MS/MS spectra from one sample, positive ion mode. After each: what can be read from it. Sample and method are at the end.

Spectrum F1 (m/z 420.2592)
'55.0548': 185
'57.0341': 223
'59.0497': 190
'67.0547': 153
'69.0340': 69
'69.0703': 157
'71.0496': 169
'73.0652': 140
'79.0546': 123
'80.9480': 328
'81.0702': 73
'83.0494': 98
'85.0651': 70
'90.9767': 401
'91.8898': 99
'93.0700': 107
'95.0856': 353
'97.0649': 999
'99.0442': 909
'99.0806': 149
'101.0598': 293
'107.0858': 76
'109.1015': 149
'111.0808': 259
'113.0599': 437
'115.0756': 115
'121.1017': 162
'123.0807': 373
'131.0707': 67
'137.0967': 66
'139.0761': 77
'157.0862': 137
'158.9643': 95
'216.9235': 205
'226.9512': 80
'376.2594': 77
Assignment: Assigned ions: 113.0599 C6H9O2+, 99.0442 C5H7O2+, 97.0649 C6H9O+, 95.0856 C7H11+. C20H38NO8+; most likely C20H34O8 as [M+NH4]+. No structure assigned. tR 292 s.

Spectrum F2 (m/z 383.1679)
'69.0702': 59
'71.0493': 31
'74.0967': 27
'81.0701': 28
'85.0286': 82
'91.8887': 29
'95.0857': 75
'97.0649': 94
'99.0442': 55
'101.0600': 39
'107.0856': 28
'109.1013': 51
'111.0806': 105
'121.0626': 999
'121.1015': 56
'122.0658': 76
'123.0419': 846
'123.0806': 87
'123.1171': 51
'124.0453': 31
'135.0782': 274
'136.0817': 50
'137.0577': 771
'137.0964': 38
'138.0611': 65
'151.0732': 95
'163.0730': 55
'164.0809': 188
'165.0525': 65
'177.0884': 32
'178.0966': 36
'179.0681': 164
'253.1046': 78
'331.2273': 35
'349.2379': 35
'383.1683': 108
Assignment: Fragment formulas: 179.0681 C8H12NaO3+, 137.0577 C6H10NaO2+, 135.0782 C7H12NaO+, 123.0419 C5H8NaO2+, 121.0626 C6H10NaO+, 111.0806 C7H11O+. C17H28NaO8+; most likely C17H28O8 as [M+Na]+. No structure assigned. tR 293 s.

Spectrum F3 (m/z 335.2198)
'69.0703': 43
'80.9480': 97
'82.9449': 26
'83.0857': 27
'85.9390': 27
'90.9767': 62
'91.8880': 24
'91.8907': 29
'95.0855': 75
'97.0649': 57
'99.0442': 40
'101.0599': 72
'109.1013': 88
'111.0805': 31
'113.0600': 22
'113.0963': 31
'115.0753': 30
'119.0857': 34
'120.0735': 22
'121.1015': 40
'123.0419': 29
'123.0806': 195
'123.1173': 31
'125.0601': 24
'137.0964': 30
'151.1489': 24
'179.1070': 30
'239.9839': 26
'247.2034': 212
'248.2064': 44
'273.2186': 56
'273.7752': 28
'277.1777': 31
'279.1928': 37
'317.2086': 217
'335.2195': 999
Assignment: Mass differences fit H2O to 317.2086. Main product ions: 317.2086 C18H30NaO3+, 247.2034 C15H28NaO+, 109.1013 C8H13+. C18H32NaO4+; most likely C18H32O4 as [M+Na]+. No structure assigned. tR 284 s.

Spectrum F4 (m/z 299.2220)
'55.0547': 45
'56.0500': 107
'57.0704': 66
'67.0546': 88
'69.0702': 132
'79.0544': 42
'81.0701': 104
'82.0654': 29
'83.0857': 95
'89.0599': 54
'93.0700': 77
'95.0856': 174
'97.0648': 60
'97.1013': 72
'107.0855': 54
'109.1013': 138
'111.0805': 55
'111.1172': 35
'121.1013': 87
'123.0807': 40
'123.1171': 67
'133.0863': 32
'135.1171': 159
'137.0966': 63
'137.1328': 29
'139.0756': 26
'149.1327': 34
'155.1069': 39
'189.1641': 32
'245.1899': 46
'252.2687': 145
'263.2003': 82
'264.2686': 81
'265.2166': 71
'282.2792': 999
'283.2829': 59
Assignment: C17H31O4+; most likely C17H30O4 as [M+H]+. No structure assigned. Much of the strong signal is not assigned to this ion. tR 287 s.

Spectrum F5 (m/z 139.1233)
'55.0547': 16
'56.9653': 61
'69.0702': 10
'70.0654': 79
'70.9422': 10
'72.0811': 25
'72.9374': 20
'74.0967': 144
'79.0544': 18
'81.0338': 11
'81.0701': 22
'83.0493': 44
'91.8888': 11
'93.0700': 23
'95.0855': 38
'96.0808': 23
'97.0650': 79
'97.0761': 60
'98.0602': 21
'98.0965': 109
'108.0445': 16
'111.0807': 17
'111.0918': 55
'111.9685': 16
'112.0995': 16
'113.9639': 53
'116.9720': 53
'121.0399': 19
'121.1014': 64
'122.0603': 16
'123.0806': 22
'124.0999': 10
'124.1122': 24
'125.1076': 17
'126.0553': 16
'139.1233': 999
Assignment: Mass differences fit C2H4 to 111.0918, C3H6 to 97.0761. Ion formula probably C8H15N2+. The call may need more than this one scan. tR 287 s.

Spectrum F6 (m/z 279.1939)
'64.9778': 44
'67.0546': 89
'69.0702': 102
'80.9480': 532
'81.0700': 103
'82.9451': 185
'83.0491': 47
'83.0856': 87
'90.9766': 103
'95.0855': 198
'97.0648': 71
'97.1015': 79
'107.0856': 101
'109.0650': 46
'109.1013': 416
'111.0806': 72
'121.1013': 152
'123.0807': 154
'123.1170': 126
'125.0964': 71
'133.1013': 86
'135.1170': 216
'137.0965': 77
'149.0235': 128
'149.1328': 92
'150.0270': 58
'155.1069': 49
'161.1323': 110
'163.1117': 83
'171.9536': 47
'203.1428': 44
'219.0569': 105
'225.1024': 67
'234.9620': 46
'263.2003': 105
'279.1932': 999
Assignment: C15H28NaO3+; most likely C15H28O3 as [M+Na]+. No structure assigned. Another ion of the same compound would help confirm this. tR 287 s.

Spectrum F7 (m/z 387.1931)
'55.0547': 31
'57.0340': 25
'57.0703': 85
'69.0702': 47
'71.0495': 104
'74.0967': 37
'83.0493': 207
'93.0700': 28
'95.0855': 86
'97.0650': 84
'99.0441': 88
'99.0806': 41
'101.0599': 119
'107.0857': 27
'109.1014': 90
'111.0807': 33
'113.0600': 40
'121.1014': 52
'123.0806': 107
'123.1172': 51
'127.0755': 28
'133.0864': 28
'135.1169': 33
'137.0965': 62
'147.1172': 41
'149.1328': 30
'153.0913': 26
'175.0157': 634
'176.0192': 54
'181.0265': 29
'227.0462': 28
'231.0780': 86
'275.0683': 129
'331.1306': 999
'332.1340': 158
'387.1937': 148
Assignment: Mass differences fit C4H8 to 331.1306. Fragments: 331.1306 C17H19N2O5+, 83.0493 C5H7O+. C21H27N2O5+; most likely C21H26N2O5 as [M+H]+. No structure assigned. tR 283 s.

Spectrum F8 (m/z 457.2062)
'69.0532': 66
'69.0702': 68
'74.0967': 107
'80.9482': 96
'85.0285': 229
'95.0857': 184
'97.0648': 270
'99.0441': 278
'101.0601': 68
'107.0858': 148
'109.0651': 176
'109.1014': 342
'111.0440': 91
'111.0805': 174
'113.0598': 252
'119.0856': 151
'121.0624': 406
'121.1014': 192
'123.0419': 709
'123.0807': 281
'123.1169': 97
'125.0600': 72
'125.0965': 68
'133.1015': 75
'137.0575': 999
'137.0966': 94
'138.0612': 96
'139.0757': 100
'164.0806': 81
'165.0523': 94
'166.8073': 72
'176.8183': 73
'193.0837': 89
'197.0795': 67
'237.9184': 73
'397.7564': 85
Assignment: Small ions: 113.0598 C6H9O2+, 109.1014 C8H13+, 85.0285 C4H5O2+. Formula: undetermined. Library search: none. tR 289 s.

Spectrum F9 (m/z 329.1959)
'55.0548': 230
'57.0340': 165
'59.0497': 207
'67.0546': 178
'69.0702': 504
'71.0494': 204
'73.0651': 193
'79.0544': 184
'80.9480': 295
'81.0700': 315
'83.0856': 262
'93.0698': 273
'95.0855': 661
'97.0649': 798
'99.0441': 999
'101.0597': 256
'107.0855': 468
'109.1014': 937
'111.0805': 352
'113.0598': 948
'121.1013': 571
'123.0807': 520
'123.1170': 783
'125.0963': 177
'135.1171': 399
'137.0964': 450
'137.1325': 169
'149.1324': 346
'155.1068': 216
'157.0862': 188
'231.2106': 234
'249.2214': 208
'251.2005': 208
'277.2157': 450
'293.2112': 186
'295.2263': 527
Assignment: Mass differences fit C6H12O6 to 149.1324. Fragment formulas: 113.0598 C6H9O2+, 99.0441 C5H7O2+. Ion formula probably C17H29O6+. tR 282 s.

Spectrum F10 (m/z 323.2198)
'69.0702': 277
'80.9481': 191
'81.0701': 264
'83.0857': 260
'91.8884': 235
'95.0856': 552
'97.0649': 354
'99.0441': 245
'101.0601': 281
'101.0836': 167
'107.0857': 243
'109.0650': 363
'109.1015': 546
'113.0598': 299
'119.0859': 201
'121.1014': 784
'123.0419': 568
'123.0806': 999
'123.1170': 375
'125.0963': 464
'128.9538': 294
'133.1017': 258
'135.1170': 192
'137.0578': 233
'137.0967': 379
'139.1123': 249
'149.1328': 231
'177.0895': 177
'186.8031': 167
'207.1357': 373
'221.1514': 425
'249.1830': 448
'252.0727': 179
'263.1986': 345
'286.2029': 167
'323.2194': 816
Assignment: Mass differences fit C2H4O2 to 263.1986. Small ions: 125.0963 C8H13O+, 109.1015 C8H13+, 95.0856 C7H11+. Formula: undetermined. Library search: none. tR 293 s.

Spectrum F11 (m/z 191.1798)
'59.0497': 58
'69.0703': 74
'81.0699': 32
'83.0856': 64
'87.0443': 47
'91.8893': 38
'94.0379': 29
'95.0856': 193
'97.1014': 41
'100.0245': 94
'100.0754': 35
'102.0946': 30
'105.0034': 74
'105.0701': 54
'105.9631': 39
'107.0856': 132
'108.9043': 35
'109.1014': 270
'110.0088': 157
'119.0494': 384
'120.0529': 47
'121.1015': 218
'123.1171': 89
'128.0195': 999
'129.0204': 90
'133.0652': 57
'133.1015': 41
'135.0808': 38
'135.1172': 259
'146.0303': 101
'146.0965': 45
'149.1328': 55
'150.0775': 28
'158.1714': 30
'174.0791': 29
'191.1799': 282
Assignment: Mass differences fit C4H8 to 135.1172. Fragment formulas: 135.1172 C10H15+, 109.1014 C8H13+, 95.0856 C7H11+. Ion formula probably C14H23+. Much of the strong signal is not assigned to this ion. tR 290 s.

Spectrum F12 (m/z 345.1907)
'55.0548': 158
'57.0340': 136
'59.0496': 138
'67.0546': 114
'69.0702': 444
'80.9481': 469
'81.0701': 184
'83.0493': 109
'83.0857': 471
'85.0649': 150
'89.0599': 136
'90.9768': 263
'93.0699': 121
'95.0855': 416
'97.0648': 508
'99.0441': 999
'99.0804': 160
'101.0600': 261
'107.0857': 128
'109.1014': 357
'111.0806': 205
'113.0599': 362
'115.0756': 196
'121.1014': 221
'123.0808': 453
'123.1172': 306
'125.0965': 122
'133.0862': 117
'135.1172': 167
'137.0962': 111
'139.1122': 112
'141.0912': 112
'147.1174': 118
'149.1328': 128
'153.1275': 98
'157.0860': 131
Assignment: Assigned ions: 99.0441 C5H7O2+, 97.0648 C6H9O+, 83.0857 C6H11+. Ion formula probably C17H29O7+. tR 291 s.

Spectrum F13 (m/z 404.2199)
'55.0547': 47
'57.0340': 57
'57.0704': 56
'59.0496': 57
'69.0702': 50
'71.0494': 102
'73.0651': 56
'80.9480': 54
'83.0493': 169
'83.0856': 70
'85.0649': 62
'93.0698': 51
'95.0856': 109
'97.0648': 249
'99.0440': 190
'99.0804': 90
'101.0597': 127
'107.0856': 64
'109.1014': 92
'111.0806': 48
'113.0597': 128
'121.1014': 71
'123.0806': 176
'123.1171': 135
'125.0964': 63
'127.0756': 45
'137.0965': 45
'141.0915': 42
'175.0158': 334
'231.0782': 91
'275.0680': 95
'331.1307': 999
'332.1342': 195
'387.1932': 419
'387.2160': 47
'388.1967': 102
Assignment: Mass differences fit NH3 to 387.1932. Small ions: 123.1171 C9H15+, 95.0856 C7H11+, 83.0493 C5H7O+. Formula candidates: C19H35NO6P+ 0.08. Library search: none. tR 282 s.

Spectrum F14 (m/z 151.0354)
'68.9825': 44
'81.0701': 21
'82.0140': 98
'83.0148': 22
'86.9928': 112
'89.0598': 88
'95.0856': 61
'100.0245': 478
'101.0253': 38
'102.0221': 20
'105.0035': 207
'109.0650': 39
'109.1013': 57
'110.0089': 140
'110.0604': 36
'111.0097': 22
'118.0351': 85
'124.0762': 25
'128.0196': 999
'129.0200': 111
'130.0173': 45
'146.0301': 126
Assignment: Probably not a sample metabolite as such: magnesium adduct ion, MgC5H7N2O2+. tR 295 s.

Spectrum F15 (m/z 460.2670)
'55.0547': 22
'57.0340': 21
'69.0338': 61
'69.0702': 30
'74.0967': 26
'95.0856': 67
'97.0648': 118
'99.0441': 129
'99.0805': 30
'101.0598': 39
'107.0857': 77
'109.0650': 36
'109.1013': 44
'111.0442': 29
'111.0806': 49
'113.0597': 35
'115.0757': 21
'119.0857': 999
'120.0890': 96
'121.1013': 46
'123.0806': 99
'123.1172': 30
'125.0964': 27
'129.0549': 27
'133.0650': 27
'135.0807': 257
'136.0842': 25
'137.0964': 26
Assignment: Ion formula probably C26H38NO6+. This scan alone may not settle the call. tR 287 s.

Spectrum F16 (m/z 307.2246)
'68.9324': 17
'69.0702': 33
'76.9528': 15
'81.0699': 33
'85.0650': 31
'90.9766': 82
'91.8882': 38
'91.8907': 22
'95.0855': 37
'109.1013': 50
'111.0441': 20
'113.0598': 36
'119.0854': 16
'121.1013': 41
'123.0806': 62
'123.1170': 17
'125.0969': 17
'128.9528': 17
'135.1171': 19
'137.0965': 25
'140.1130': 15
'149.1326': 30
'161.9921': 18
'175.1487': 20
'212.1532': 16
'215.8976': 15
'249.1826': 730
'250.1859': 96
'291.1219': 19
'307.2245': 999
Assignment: Assigned ions: 249.1826 C14H26NaO2+, 113.0598 C6H9O2+, 109.1013 C8H13+, 95.0855 C7H11+. Ion formula probably C17H32NaO3+. tR 283 s.

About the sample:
Organism or sample type: Mus musculus
Acquired on: Q Exactive
Preparation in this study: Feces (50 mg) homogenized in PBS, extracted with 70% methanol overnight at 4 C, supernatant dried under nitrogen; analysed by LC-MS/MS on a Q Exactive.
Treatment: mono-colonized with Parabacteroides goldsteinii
Material: feces
Title: Mono-Colonized GF Reporter Mice
